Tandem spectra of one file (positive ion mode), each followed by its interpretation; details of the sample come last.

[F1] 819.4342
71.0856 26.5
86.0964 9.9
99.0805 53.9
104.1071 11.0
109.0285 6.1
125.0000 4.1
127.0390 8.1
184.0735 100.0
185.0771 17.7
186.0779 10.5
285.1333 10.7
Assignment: Small ions: 127.0390 C6H7O3+, 109.0285 C6H5O2+, 104.1071 C5H14NO+, 99.0805 C6H11O+, 86.0964 C5H12N+, 71.0856 C5H11+. RT = 8.2 min

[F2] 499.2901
71.0856 65.6 C5H11+
99.0805 100.0 C6H11O+
109.0285 13.3 C6H5O2+
127.0390 78.1 C6H7O3+
169.0496 9.0 C8H9O4+
225.1123 7.0 C12H17O4+
Assignment: Best ion formula, uncertain: C26H43O9+. RT = 8.2 min.
Candidates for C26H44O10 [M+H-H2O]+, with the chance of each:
- CCC(C)CC(=O)OC1C(O)OC(COC(C)=O)C(OC(=O)CC(C)CC)C1OC(=O)CC(C)CC 20%
- CCCCCC(=O)OC1C(O)OC(COC(C)=O)C(OC(=O)CCCCC)C1OC(=O)CCCCC 10%
- something else 70%

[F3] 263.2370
67.0544 28.6 C5H7+
81.0699 48.1 C6H9+
93.0699 10.9 C7H9+
95.0856 49.9 C7H11+
107.0855 12.3 C8H11+
109.0285 14.4
109.1012 33.2 C8H13+
121.1012 15.7 C9H13+
123.1168 20.8 C9H15+
133.1013 14.8 C10H13+
135.1169 12.2 C10H15+
147.1169 13.1 C11H15+
149.1325 12.6 C11H17+
161.1324 12.8 C12H17+
163.1481 11.0 C12H19+
175.1482 10.2 C13H19+ loss of C5H12O
245.2264 43.7 C18H29+ loss of H2O
263.2370 100.0 C18H31O+ precursor
Assignment: Composition C18H31O+; not identified further. Class: Fatty Acyls. RT = 8.2 min

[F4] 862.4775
71.0856 40.6 C5H11+
81.0336 4.2 C5H5O+
81.0699 4.4 C6H9+
99.0805 100.0 C6H11O+
109.0285 11.6 C6H5O2+
127.0390 18.1 C6H7O3+
184.0734 24.1 C9H12O4+•
285.1334 29.3 C14H21O6+
666.2971 5.4 C29H48NO16+
Assignment: Best ion formula, uncertain: C42H72NO17+. RT = 8.3 min

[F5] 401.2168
71.0856 76.9 C5H11+
81.0336 6.6 C5H5O+
99.0805 100.0 C6H11O+
105.0700 4.4 C8H9+
109.0285 14.2 C6H5O2+
127.0390 34.7 C6H7O3+
145.1012 5.2 C11H13+
196.0970 6.4
201.1639 17.2 C15H21+
285.1333 8.9 C14H21O6+
Assignment: Likely formula C20H32O8 ([M+H]+, ion C20H33O8+). RT = 8.2 min

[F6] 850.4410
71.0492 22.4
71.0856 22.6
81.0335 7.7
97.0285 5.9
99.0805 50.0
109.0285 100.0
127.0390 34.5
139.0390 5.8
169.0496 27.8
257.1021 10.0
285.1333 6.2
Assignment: Small ions: 169.0496 C8H9O4+, 139.0390 C7H7O3+, 127.0390 C6H7O3+, 109.0285 C6H5O2+, 99.0805 C6H11O+, 97.0285 C5H5O2+, 81.0335 C5H5O+, 71.0856 C5H11+, 71.0492 C4H7O+. RT = 8.2 min

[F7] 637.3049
57.0702 25.8 C4H9+
83.0491 14.9 C5H7O+
147.1168 19.3 C11H15+
239.0468 9.7 C11H12O4P+
337.0235 61.2 C11H15O8P2+
393.0861 30.6 C15H23O8P2+
469.1172 16.8 C21H27O8P2+
525.1801 49.0 C25H35O8P2+
526.1836 7.3
581.2424 100.0 C29H43O8P2+ loss of C4H8
582.2458 18.8
637.3042 41.0 C33H51O8P2+ precursor
Assignment: Best ion formula, uncertain: C33H51O8P2+. RT = 8.3 min.
Candidates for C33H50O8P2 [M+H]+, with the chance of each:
- CC(C)(C)c1ccc(OP2(=O)OCC3(CO2)COP(=O)(Oc2ccc(C(C)(C)C)cc2C(C)(C)C)OC3)c(C(C)(C)C)c1 47%
- something else 53%

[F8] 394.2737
143.0854 16.0 C11H11+
168.1018 4.6 C9H14NO2+
170.1174 13.3 C9H16NO2+
182.1174 100.0 C10H16NO2+
183.1205 6.2
196.1332 5.0 C11H18NO2+
199.1480 5.2 C15H19+
213.1636 28.1 C16H21+
225.1635 18.3 C17H21+
394.2733 97.1 C26H36NO2+ precursor
Assignment: Best ion formula, uncertain: C26H36NO2+. RT = 8.3 min

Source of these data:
Mass spectrometer: Q Exactive
Preparation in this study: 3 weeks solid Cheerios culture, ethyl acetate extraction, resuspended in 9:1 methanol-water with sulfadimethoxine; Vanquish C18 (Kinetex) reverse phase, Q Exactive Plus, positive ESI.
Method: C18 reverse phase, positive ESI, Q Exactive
Run type: pooled QC
Dataset: Chemical and Genetic Fungal Diversity
